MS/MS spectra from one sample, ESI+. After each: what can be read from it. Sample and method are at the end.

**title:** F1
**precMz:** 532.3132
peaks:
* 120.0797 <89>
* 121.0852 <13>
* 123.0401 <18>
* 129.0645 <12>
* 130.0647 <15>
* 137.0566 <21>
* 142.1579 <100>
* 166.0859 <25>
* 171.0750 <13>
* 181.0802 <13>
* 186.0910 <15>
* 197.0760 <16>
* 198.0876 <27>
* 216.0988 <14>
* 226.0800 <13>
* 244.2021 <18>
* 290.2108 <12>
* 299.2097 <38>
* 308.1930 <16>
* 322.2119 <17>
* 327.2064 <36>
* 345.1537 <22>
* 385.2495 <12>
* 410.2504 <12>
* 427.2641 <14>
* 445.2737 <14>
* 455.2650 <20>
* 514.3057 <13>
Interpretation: By mass alone: 142.1579 C9H20N+, 130.0647 C9H8N+. Commonly read as 130.0647 (indole methylene), though other structures fit. Retention time: 236 s.

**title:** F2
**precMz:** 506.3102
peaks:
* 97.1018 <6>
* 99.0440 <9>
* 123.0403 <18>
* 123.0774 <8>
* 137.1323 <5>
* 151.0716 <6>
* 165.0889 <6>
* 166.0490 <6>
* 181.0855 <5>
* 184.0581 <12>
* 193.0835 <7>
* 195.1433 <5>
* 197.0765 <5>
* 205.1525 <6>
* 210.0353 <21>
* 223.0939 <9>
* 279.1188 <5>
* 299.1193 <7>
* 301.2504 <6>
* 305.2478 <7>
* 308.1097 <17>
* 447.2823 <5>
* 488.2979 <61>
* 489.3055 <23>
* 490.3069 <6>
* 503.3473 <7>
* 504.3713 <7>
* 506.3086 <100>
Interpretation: Mass differences fit H2O to 488.2979. By mass alone: 137.1323 C10H17+, 97.1018 C7H13+. Retention time: 336 s.

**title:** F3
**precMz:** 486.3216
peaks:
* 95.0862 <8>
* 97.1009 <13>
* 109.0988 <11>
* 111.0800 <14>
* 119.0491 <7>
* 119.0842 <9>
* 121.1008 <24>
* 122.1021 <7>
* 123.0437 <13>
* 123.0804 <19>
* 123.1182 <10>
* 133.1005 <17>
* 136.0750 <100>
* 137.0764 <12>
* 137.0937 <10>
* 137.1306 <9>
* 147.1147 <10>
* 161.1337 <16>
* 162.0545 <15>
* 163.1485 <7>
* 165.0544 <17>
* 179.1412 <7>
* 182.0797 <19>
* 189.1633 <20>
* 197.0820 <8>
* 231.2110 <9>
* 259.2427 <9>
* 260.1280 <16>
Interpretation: Ion formula probably C29H44NO5+. Likely class: Carboxylic acids and derivatives. Retention time: 328 s.
Peaks: 95.0862: C7H11+; 97.1009: C7H13+; 111.0800: C7H11O+; 119.0491: C8H7O+; 119.0842: C9H11+; 121.1008: C9H13+; 123.0804: C8H11O+; 133.1005: C10H13+; 136.0750: C8H10NO+; 162.0545: C9H8NO2+; 163.1485: C12H19+; 165.0544: C9H9O3+; 179.1412: C12H19O+; 182.0797: C9H12NO3+; 189.1633: C14H21+; 231.2110: C17H27+; 259.2427: C19H31+; 260.1280: C15H18NO3+

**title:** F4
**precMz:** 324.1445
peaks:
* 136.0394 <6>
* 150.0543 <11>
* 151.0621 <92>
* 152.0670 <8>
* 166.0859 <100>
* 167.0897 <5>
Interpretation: Formula candidates: C16H22NO6+ (score 0.76, explains 83%). Under C16H22NO6+: fragment formulas: 166.0859 C9H12NO2+, 150.0543 C8H8NO2+, 136.0394 C7H6NO2+. Retention time: 176 s.

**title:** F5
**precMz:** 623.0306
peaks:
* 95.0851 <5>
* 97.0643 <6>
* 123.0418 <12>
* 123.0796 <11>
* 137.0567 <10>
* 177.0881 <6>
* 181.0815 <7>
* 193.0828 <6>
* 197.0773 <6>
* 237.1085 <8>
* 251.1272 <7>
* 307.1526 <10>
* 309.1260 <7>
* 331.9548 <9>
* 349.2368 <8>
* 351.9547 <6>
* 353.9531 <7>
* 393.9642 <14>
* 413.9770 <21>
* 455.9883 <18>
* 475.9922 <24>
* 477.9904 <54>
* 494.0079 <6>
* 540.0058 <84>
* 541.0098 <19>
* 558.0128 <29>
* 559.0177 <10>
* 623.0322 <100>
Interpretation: By mass alone: 95.0851 C7H11+. Retention time: 296 s.

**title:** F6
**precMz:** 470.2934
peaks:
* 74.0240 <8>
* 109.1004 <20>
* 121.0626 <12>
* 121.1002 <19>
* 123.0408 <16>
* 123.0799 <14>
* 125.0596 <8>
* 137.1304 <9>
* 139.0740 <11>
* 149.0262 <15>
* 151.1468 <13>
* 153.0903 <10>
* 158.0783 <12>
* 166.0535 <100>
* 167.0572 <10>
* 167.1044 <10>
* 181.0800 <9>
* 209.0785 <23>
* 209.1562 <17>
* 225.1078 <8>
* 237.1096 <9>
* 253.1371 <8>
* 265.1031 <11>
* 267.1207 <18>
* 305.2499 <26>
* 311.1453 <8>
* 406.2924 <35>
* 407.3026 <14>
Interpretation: By mass alone: 74.0240 C2H4NO2+. Retention time: 298 s.

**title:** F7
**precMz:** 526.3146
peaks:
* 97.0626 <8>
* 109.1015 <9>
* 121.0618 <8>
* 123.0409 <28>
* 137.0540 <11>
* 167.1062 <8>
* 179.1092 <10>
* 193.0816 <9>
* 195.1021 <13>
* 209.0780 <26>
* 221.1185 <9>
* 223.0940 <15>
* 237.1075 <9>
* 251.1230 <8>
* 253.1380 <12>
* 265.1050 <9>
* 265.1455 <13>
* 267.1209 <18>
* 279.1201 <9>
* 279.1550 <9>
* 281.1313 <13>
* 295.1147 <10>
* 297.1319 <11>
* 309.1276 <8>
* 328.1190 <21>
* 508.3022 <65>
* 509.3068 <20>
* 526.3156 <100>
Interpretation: Mass differences fit H2O to 508.3022. By mass alone: 109.1015 C8H13+. Retention time: 328 s.

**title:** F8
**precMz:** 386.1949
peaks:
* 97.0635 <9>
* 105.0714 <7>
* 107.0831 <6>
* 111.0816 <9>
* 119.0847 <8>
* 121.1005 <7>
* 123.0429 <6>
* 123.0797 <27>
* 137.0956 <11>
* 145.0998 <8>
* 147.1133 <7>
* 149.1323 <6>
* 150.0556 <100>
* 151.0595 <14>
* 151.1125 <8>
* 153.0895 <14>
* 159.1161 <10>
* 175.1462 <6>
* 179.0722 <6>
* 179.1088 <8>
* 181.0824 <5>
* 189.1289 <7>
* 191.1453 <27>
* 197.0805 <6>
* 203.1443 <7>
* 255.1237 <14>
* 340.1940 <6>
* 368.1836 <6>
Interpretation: By mass alone: 159.1161 C12H15+, 151.1125 C10H15O+, 149.1323 C11H17+, 121.1005 C9H13+. Retention time: 255 s.

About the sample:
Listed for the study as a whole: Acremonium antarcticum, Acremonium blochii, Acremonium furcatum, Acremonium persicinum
Acquired on: impact HD
Preparation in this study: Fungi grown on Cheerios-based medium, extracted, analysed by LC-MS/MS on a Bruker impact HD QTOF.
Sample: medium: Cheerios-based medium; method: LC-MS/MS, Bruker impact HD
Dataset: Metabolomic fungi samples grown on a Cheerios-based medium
